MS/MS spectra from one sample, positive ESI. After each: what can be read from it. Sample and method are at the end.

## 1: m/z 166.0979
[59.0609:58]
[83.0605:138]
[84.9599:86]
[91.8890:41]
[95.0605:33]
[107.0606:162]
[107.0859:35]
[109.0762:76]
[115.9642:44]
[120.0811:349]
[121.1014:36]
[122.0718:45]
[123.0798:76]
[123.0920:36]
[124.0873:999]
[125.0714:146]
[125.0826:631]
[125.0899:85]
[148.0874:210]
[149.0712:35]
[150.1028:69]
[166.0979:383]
Likely formula C8H11N3O ([M+H]+, ion C8H12N3O+). Eluted at 6.9 min.
Chance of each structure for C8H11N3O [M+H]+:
  N-(2,5-dimethylpyrimidin-4-yl)acetamide, CC(=O)Nc1nc(C)ncc1C (in silico) 0.09
  CC(=O)Nc1cnc(C)nc1C (in silico) 0.04
  CC(=O)Nc1nc(C)cnc1C (in silico) 0.04
  not listed 0.83
Annotated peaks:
  59.0609 C2H7N2+
  83.0605 C4H7N2+ (loss of C4H5NO)
  107.0606 C6H7N2+ (loss of C2H5NO)
  109.0762 C6H9N2+ (loss of C2H3NO)
  122.0718 C6H8N3+ (loss of C2H4O)
  124.0873 C6H10N3+ (loss of C2H2O)
  125.0714 C6H9N2O+ (loss of C2H3N)
  148.0874 C8H10N3+ (loss of H2O)
  166.0979 C8H12N3O+ (precursor)

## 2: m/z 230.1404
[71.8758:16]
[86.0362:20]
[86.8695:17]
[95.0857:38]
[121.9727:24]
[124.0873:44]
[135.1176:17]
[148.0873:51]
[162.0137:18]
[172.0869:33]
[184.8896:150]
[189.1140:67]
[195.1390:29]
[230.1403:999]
Composition C12H16N5+; not identified further. A better scan would help confirm this. Eluted at 6.9 min.

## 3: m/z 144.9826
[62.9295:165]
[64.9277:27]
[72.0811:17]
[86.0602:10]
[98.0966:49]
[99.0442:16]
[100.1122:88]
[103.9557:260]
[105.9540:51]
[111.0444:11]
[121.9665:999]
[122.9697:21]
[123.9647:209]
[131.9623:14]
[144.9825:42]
Likely inorganic or metal-containing ion. Eluted at 6.9 min.

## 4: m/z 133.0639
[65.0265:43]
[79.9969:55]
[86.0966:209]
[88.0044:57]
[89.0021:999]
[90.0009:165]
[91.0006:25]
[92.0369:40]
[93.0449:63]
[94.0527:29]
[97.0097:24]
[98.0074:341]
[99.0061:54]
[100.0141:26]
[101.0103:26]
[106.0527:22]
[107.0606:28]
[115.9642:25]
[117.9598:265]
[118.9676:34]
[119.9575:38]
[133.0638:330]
Small ions: 93.0449 C5H5N2+, 86.0966 C5H12N+. Eluted at 6.9 min.

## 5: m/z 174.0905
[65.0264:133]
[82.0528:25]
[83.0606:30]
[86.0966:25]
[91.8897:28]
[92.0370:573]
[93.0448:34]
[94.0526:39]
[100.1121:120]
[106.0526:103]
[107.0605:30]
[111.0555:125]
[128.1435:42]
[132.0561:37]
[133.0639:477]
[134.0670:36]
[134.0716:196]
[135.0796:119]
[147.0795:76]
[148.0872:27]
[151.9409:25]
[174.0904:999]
Precursor loses HCN to 147.0795. Small ions: 134.0716 C7H8N3+, 132.0561 C7H6N3+, 107.0605 C6H7N2+, 100.1121 C6H14N+. Eluted at 7.0 min.

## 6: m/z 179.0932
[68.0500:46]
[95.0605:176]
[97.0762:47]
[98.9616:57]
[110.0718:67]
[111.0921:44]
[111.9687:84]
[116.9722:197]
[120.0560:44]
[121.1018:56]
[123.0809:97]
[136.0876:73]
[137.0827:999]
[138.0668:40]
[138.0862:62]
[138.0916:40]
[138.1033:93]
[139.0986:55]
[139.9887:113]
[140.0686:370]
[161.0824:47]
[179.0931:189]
Tentative composition C8H11N4O+. Eluted at 7.0 min.
Annotated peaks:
  68.0500 C4H6N+
  95.0605 C5H7N2+ (loss of C3H4N2O)
  97.0762 C5H9N2+ (loss of C3H2N2O)
  110.0718 C5H8N3+ (loss of C3H3NO)
  111.0921 C6H11N2+ (loss of C2N2O)
  120.0560 C6H6N3+ (loss of C2H5NO)
  136.0876 C7H10N3+ (loss of HNCO)
  137.0827 C6H9N4+ (loss of C2H2O)
  138.0668 C6H8N3O+ (loss of C2H3N)
  140.0686 C5H8N4O+•
  161.0824 C8H9N4+ (loss of H2O)
  179.0931 C8H11N4O+ (precursor)

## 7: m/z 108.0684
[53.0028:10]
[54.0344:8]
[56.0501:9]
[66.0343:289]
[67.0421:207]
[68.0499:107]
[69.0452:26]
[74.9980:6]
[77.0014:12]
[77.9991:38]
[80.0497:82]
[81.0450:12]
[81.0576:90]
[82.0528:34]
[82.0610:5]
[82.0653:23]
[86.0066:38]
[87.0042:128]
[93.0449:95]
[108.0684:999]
Precursor loses HCN to 81.0576. Small ions: 93.0449 C5H5N2+, 80.0497 C5H6N+, 69.0452 C3H5N2+, 68.0499 C4H6N+, 66.0343 C4H4N+. Eluted at 7.0 min.

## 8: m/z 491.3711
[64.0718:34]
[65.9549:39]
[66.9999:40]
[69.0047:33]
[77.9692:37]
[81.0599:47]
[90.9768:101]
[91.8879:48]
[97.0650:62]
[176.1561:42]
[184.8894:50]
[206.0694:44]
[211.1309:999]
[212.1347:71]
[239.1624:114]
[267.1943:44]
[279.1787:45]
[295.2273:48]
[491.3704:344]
Tentative composition C28H52NaO5+. Another ion of the same compound would help confirm this. Eluted at 7.0 min.
Annotated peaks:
  97.0650 C6H9O+
  211.1309 C10H20NaO3+
  239.1624 C12H24NaO3+
  267.1943 C14H28NaO3+
  295.2273 C18H31O3+
  491.3704 C28H52NaO5+ (precursor)

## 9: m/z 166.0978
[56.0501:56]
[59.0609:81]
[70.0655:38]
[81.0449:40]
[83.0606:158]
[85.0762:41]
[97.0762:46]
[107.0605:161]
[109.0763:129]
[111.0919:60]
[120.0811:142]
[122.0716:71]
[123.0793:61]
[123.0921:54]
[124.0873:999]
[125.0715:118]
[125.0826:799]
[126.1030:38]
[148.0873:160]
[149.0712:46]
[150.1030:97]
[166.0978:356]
Likely formula C8H11N3O ([M+H]+, ion C8H12N3O+). Eluted at 7.0 min.
Chance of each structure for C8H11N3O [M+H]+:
  N-(2,5-dimethylpyrimidin-4-yl)acetamide, CC(=O)Nc1nc(C)ncc1C (in silico) 0.09
  CC(=O)Nc1cnc(C)nc1C (in silico) 0.04
  CC(=O)Nc1nc(C)cnc1C (in silico) 0.04
  not listed 0.83
Annotated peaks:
  56.0501 C3H6N+
  59.0609 C2H7N2+
  81.0449 C4H5N2+ (loss of C4H7NO)
  83.0606 C4H7N2+ (loss of C4H5NO)
  85.0762 C4H9N2+ (loss of C4H3NO)
  97.0762 C5H9N2+ (loss of C3H3NO)
  107.0605 C6H7N2+ (loss of C2H5NO)
  109.0763 C6H9N2+ (loss of C2H3NO)
  111.0919 C6H11N2+ (loss of C2HNO)
  122.0716 C6H8N3+ (loss of C2H4O)
  123.0921 C7H11N2+ (loss of HNCO)
  124.0873 C6H10N3+ (loss of C2H2O)
  125.0715 C6H9N2O+ (loss of C2H3N)
  148.0873 C8H10N3+ (loss of H2O)
  149.0712 C8H9N2O+ (loss of NH3)
  166.0978 C8H12N3O+ (precursor)

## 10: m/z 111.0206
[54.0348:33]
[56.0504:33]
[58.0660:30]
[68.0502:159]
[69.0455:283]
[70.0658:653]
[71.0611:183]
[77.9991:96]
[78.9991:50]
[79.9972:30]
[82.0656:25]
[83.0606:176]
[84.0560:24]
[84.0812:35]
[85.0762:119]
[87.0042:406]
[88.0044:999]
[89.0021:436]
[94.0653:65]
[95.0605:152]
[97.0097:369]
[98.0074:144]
Unassigned. Eluted at 7.1 min.

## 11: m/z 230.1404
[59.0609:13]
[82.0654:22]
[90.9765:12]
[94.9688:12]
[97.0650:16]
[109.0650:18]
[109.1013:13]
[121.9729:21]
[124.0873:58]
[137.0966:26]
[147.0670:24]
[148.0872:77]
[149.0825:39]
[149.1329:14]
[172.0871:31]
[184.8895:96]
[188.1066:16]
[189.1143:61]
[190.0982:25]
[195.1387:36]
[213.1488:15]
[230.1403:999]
Tentative composition C12H16N5+. A better scan would help confirm this. Eluted at 7.1 min.
Annotated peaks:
  59.0609 C2H7N2+
  82.0654 C5H8N+
  109.1013 C8H13+
  124.0873 C6H10N3+
  147.0670 C7H7N4+ (loss of C5H9N)
  148.0872 C8H10N3+ (loss of C4H6N2)
  149.0825 C7H9N4+ (loss of C5H7N)
  172.0871 C10H10N3+ (loss of C2H6N2)
  188.1066 C10H12N4+•
  189.1143 C10H13N4+ (loss of C2H3N)
  230.1403 C12H16N5+ (precursor)

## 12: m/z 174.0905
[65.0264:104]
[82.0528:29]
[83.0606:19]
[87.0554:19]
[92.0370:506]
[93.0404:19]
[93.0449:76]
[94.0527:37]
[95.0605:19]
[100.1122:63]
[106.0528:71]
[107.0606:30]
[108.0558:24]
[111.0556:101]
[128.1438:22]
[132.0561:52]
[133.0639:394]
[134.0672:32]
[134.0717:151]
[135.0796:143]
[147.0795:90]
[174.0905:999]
Precursor loses HCN to 147.0795. Small ions: 134.0717 C7H8N3+, 132.0561 C7H6N3+, 107.0606 C6H7N2+, 100.1122 C6H14N+. Eluted at 7.1 min.

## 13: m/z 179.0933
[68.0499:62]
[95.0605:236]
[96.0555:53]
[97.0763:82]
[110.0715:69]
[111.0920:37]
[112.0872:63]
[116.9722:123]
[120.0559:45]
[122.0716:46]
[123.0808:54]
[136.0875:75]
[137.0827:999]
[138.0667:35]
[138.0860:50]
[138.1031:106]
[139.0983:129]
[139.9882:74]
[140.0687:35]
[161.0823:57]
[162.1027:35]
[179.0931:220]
Likely formula C8H10N4O ([M+H]+, ion C8H11N4O+). Eluted at 7.1 min.
Annotated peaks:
  68.0499 C4H6N+
  95.0605 C5H7N2+ (loss of C3H4N2O)
  96.0555 C4H6N3+ (loss of C4H5NO)
  97.0763 C5H9N2+ (loss of C3H2N2O)
  110.0715 C5H8N3+ (loss of C3H3NO)
  112.0872 C5H10N3+ (loss of C3HNO)
  120.0559 C6H6N3+ (loss of C2H5NO)
  122.0716 C6H8N3+ (loss of C2H3NO)
  136.0875 C7H10N3+ (loss of HNCO)
  137.0827 C6H9N4+ (loss of C2H2O)
  161.0823 C8H9N4+ (loss of H2O)
  179.0931 C8H11N4O+ (precursor)

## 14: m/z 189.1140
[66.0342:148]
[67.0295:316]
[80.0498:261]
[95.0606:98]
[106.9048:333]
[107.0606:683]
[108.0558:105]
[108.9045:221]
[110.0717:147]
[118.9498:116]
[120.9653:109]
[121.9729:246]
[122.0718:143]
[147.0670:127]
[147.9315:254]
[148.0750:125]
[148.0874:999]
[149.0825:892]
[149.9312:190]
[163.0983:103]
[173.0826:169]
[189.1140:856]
Tentative composition C10H13N4+. Eluted at 7.2 min.
Annotated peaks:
  66.0342 C4H4N+
  67.0295 C3H3N2+
  80.0498 C5H6N+
  95.0606 C5H7N2+ (loss of C5H6N2)
  107.0606 C6H7N2+ (loss of C4H6N2)
  108.0558 C5H6N3+ (loss of C5H7N)
  110.0717 C5H8N3+ (loss of C5H5N)
  122.0718 C6H8N3+ (loss of C4H5N)
  147.0670 C7H7N4+ (loss of C3H6)
  148.0750 C7H8N4+•
  148.0874 C8H10N3+ (loss of C2H3N)
  149.0825 C7H9N4+ (loss of C3H4)
  163.0983 C8H11N4+ (loss of C2H2)
  173.0826 C9H9N4+ (loss of CH4)
  189.1140 C10H13N4+ (precursor)

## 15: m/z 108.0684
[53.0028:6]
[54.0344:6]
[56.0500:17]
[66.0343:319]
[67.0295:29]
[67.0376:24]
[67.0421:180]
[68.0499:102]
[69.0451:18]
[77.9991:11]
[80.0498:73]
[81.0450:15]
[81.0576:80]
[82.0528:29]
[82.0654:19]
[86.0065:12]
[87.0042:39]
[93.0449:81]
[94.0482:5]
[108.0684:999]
Precursor loses HCN to 81.0576. Small ions: 93.0449 C5H5N2+, 80.0498 C5H6N+, 69.0451 C3H5N2+, 68.0499 C4H6N+, 67.0295 C3H3N2+, 66.0343 C4H4N+. Eluted at 7.2 min.

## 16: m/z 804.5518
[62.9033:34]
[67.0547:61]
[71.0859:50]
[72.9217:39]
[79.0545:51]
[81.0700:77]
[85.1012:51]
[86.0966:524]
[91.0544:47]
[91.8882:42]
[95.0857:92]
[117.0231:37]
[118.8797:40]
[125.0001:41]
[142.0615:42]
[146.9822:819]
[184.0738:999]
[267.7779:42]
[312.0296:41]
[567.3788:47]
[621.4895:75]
Tentative composition C44H80NNaO8P+. Class: Glycerophospholipids. Eluted at 7.2 min.
Annotated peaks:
  67.0547 C5H7+
  71.0859 C5H11+
  79.0545 C6H7+
  81.0700 C6H9+
  85.1012 C6H13+
  86.0966 C5H12N+
  91.0544 C7H7+
  95.0857 C7H11+
  146.9822 C2H5NaO4P+
  567.3788 C30H57NaO6P+
  621.4895 C41H65O4+

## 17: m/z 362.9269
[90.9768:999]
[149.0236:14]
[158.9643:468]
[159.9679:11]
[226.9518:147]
Probably not a sample metabolite as such: salt cluster ion, C5H5O10Na6+. Eluted at 7.2 min.

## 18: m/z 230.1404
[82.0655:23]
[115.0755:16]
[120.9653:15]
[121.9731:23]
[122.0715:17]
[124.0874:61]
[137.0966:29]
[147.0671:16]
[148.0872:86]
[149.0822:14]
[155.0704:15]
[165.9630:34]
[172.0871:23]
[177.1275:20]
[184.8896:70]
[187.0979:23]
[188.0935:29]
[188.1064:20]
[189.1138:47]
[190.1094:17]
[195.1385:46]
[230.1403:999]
Tentative composition C12H16N5+. Eluted at 7.2 min.
Annotated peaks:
  82.0655 C5H8N+
  122.0715 C6H8N3+
  124.0874 C6H10N3+
  147.0671 C7H7N4+ (loss of C5H9N)
  148.0872 C8H10N3+ (loss of C4H6N2)
  149.0822 C7H9N4+ (loss of C5H7N)
  172.0871 C10H10N3+ (loss of C2H6N2)
  187.0979 C10H11N4+ (loss of C2H5N)
  188.0935 C9H10N5+ (loss of C3H6)
  188.1064 C10H12N4+•
  189.1138 C10H13N4+ (loss of C2H3N)
  190.1094 C9H12N5+ (loss of C3H4)
  230.1403 C12H16N5+ (precursor)

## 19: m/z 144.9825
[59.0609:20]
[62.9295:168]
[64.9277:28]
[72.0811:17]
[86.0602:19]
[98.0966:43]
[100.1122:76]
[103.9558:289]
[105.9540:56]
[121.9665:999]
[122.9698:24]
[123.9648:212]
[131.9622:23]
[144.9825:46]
Likely inorganic or metal-containing ion. Eluted at 7.3 min.

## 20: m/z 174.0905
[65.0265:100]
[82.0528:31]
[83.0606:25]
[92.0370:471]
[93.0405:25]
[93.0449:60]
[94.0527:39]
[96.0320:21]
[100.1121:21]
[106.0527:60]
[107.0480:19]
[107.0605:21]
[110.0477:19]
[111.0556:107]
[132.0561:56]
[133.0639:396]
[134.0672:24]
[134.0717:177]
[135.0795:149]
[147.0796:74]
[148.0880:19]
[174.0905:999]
Precursor loses HCN to 147.0796. Small ions: 134.0717 C7H8N3+, 132.0561 C7H6N3+. Eluted at 7.3 min.

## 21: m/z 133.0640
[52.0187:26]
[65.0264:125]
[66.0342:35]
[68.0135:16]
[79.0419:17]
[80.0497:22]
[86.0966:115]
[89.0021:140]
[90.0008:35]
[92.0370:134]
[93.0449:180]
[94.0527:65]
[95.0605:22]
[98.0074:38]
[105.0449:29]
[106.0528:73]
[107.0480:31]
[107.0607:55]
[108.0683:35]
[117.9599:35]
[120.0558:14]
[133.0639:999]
Precursor loses HCN to 106.0528. Small ions: 120.0558 C6H6N3+, 105.0449 C6H5N2+, 93.0449 C5H5N2+, 86.0966 C5H12N+, 66.0342 C4H4N+. Eluted at 7.3 min.

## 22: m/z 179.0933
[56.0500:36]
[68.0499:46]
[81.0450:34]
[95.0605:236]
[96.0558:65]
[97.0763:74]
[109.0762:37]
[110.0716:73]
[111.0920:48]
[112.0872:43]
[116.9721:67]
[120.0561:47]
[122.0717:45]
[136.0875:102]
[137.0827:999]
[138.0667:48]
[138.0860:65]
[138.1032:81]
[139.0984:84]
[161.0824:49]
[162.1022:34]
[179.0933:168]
Likely formula C8H10N4O ([M+H]+, ion C8H11N4O+). Eluted at 7.4 min.
Annotated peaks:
  68.0499 C4H6N+
  95.0605 C5H7N2+ (loss of C3H4N2O)
  96.0558 C4H6N3+ (loss of C4H5NO)
  97.0763 C5H9N2+ (loss of C3H2N2O)
  110.0716 C5H8N3+ (loss of C3H3NO)
  111.0920 C6H11N2+ (loss of C2N2O)
  112.0872 C5H10N3+ (loss of C3HNO)
  120.0561 C6H6N3+ (loss of C2H5NO)
  122.0717 C6H8N3+ (loss of C2H3NO)
  136.0875 C7H10N3+ (loss of HNCO)
  137.0827 C6H9N4+ (loss of C2H2O)
  138.0667 C6H8N3O+ (loss of C2H3N)
  161.0824 C8H9N4+ (loss of H2O)
  179.0933 C8H11N4O+ (precursor)

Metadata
Species: Homo sapiens
Instrument: Q Exactive
Study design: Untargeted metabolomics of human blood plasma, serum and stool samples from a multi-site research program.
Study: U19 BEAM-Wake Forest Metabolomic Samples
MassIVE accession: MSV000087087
